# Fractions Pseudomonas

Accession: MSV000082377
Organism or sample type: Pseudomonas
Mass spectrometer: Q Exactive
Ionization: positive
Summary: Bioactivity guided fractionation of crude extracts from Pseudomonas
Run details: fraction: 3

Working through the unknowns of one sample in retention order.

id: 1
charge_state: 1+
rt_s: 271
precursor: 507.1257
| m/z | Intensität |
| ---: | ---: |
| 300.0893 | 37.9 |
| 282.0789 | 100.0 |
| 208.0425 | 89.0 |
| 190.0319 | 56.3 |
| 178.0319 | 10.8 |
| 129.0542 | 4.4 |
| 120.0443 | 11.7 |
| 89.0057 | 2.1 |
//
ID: Ranked ion formulas (unconfirmed): C23H27N2O7S2+ (score 0.24, explains 100%).

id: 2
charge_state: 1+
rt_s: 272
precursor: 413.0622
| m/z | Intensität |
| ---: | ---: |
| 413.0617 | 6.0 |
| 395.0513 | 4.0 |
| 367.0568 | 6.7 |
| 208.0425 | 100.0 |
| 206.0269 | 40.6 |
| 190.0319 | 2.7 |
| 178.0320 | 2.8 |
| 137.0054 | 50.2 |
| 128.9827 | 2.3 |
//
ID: Reads as iron adduct ion (FeC12H23NO11+).

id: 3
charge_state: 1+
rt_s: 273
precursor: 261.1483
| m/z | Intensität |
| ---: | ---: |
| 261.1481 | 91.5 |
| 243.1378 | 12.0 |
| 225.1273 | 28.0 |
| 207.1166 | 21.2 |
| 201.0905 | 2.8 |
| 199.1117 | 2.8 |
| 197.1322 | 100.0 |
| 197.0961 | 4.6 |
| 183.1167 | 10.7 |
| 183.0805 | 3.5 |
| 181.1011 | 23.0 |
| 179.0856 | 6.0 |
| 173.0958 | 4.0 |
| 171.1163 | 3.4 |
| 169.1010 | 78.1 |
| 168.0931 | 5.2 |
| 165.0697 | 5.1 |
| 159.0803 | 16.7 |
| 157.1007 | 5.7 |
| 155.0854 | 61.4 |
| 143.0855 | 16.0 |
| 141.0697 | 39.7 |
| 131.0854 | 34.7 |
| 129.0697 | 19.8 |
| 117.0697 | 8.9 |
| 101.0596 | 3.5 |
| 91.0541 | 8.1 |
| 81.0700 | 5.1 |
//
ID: C16H21O3+; most likely C16H20O3 as [M+H]+. No structure assigned.
Ranked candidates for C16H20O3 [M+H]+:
- 5-(2-methyl-1-oxo-3,4-dihydronaphthalen-2-yl)pentanoic acid, CC1(CCCCC(=O)O)CCc2ccccc2C1=O: 6%
- Lahorenoic acid A, CC(=O)C=Cc1ccccc1CCCCCC(=O)O: 5%
- none of these: 89%
Assigned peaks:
- 81.0700: C6H9+
- 91.0541: C7H7+
- 117.0697: C9H9+
- 129.0697: C10H9+
- 131.0854: C10H11+
- 141.0697: C11H9+
- 143.0855: C11H11+
- 155.0854: C12H11+
- 157.1007: C12H13+
- 159.0803: C11H11O+
- 165.0697: C13H9+ (loss of C3H12O3)
- 169.1010: C13H13+ (loss of C3H8O3)
- 173.0958: C12H13O+ (loss of C4H8O2)
- 179.0856: C14H11+ (loss of C2H10O3)
- 181.1011: C14H13+ (loss of C2H8O3)
- 183.1167: C14H15+ (loss of C2H6O3)
- 197.0961: C14H13O+ (loss of C2H8O2)
- 197.1322: C15H17+ (loss of CH2O2 + H2O)
- 207.1166: C16H15+ (loss of 3 H2O)
- 225.1273: C16H17O+ (loss of 2 H2O)
- 243.1378: C16H19O2+ (loss of H2O)
- 261.1481: C16H21O3+ precursor

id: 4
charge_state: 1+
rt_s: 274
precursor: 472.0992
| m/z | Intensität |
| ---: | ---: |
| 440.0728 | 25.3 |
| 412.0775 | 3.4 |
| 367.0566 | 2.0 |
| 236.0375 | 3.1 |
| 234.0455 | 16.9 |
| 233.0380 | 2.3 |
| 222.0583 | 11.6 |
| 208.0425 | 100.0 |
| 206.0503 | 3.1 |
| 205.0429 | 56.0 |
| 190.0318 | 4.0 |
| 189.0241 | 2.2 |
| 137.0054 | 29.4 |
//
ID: Tentative composition C22H22N3O5S2+.
Assigned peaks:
- 137.0054: C7H5OS+
- 190.0318: C10H8NOS+
- 205.0429: C10H9N2OS+
- 208.0425: C10H10NO2S+
- 222.0583: C11H12NO2S+
- 440.0728: C21H18N3O4S2+ (loss of CH4O)

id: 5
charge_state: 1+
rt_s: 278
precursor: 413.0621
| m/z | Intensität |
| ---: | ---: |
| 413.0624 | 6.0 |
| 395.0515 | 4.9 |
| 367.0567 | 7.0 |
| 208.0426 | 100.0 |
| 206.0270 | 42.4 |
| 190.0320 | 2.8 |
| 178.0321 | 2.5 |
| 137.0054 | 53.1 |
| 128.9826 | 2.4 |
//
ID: Reads as iron adduct ion (FeC12H23NO11+).

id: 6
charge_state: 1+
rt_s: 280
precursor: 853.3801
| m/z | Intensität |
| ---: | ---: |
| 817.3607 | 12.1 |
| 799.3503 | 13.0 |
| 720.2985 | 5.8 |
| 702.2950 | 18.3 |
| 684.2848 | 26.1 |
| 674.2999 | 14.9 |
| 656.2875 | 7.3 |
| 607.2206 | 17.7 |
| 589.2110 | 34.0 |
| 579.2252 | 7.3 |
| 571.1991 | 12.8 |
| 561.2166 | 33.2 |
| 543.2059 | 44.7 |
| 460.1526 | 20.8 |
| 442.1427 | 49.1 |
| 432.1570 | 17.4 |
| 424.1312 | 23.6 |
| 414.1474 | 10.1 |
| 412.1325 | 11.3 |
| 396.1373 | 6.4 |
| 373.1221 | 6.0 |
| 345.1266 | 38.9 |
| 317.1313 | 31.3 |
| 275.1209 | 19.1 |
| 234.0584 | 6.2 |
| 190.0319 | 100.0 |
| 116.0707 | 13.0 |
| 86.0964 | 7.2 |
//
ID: Losses from the precursor: 2 H2O to 817.3607, 3 H2O to 799.3503. Small ions: 116.0707 C5H10NO2+, 86.0964 C5H12N+.

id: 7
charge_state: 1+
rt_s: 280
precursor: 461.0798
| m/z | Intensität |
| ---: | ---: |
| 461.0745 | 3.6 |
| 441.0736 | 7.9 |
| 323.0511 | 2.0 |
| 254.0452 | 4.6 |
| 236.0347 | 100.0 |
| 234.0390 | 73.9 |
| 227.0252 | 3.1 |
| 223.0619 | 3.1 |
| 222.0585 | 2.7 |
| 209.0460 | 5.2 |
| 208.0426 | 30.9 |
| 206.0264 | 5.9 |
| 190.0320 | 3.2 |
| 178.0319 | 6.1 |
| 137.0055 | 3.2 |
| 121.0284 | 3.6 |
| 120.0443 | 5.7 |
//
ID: Ranked ion formulas (unconfirmed): C24H17N2O6S+ (score 0.16, explains 95%).

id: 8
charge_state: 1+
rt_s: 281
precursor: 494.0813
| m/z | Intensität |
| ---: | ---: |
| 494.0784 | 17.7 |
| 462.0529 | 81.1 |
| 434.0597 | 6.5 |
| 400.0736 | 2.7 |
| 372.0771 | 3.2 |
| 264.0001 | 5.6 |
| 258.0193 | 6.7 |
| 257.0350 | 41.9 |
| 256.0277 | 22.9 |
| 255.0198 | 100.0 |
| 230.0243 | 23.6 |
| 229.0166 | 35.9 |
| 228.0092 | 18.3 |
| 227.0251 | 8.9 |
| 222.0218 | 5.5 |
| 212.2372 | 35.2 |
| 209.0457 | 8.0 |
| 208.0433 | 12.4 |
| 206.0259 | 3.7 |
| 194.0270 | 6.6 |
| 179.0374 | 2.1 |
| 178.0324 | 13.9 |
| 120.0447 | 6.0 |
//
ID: Ranked ion formulas (unconfirmed): C14H24NO16S+ (score 0.27, explains 87%).

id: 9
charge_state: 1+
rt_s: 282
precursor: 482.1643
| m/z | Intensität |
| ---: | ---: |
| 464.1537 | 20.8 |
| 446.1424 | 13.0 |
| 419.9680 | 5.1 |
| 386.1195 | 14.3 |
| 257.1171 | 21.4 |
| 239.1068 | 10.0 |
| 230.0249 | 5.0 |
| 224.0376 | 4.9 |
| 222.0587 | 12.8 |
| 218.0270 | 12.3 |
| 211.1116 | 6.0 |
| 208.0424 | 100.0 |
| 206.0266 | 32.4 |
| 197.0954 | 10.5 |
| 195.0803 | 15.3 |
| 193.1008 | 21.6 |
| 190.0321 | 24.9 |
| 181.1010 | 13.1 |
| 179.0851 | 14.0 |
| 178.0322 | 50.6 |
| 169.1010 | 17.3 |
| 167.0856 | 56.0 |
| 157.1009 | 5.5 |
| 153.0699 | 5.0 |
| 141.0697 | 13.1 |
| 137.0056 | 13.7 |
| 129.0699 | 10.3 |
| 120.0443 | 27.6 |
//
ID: Tentative composition C26H28NO6S+.
Assigned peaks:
- 120.0443: C7H6NO+
- 129.0699: C10H9+
- 137.0056: C7H5OS+
- 141.0697: C11H9+
- 153.0699: C12H9+
- 157.1009: C12H13+
- 167.0856: C13H11+
- 169.1010: C13H13+
- 178.0322: C9H8NOS+
- 179.0851: C14H11+
- 181.1010: C14H13+
- 190.0321: C10H8NOS+
- 193.1008: C15H13+
- 195.0803: C14H11O+
- 197.0954: C14H13O+
- 206.0266: C10H8NO2S+
- 208.0424: C10H10NO2S+
- 211.1116: C15H15O+
- 218.0270: C11H8NO2S+
- 222.0587: C11H12NO2S+
- 224.0376: C10H10NO3S+
- 239.1068: C16H15O2+
- 257.1171: C16H17O3+
- 386.1195: C24H20NO2S+ (loss of C2H8O4)
- 446.1424: C26H24NO4S+ (loss of 2 H2O)
- 464.1537: C26H26NO5S+ (loss of H2O)

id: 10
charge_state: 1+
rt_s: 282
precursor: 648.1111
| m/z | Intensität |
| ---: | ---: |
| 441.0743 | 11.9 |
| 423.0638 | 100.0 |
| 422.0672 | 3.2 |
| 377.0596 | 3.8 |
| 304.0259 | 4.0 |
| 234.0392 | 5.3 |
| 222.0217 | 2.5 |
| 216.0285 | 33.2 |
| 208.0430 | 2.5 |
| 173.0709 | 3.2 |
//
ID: Ranked ion formulas (unconfirmed): C20H31N3O17PS+ (score 0.14, explains 100%).

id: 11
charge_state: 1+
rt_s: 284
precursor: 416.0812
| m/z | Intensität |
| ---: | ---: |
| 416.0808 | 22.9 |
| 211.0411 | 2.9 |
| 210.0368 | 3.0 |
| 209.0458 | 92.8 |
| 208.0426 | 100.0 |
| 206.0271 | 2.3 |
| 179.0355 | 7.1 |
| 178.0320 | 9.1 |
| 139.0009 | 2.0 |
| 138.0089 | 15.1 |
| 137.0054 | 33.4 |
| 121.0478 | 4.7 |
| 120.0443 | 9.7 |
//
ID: Tentative composition C20H19N2O4S2+. The selected precursor is its M+1 isotope peak.

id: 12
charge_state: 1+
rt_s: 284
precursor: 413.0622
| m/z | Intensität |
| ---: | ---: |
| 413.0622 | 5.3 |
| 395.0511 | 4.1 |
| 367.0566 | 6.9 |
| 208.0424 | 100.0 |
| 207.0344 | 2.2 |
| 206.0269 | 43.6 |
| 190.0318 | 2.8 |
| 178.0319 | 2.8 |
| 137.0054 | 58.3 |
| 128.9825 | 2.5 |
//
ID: Reads as iron adduct ion (FeC12H23NO11+).

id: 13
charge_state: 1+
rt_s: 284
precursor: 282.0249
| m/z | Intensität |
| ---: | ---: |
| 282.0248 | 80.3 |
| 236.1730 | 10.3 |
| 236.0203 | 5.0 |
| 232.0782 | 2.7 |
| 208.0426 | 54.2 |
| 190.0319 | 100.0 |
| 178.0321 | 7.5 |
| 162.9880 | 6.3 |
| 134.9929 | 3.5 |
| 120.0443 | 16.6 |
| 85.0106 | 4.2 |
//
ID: C12H12NO3S2+; most likely C12H11NO3S2 as [M+H]+. No structure assigned.
Assigned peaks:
- 85.0106: C4H5S+
- 120.0443: C7H6NO+
- 162.9880: C5H7O2S2+
- 178.0321: C9H8NOS+
- 190.0319: C10H8NOS+ (loss of C2H4O2S)
- 208.0426: C10H10NO2S+ (loss of C2H2OS)
- 236.0203: C11H10NOS2+ (loss of CH2O2)
- 282.0248: C12H12NO3S2+ precursor

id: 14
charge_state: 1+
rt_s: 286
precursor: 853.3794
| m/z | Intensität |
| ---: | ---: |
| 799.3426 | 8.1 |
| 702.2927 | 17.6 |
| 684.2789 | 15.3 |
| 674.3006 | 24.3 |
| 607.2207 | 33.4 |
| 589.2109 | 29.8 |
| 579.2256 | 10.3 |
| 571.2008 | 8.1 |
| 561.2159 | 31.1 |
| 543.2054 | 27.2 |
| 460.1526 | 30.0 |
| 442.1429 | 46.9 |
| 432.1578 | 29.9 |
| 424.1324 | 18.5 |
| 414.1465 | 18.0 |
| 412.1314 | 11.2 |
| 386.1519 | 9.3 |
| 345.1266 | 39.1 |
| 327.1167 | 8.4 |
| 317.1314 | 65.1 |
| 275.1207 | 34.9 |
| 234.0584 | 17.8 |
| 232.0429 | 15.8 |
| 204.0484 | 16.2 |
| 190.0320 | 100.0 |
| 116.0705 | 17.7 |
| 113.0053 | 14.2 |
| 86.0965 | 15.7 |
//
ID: Small ions: 116.0705 C5H10NO2+, 86.0965 C5H12N+.

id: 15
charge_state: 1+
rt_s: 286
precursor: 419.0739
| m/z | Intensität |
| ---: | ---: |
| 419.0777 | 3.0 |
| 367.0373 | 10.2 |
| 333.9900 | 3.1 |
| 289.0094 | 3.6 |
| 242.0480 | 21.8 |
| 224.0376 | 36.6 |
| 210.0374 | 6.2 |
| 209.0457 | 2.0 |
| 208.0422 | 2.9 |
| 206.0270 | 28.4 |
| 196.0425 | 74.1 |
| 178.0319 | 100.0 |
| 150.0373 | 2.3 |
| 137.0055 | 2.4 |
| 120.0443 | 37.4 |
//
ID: Ranked ion formulas (unconfirmed): C15H19N2O10S+ (score 0.40, explains 96%); C19H19N2O5S2+ (score 0.10, explains 90%).
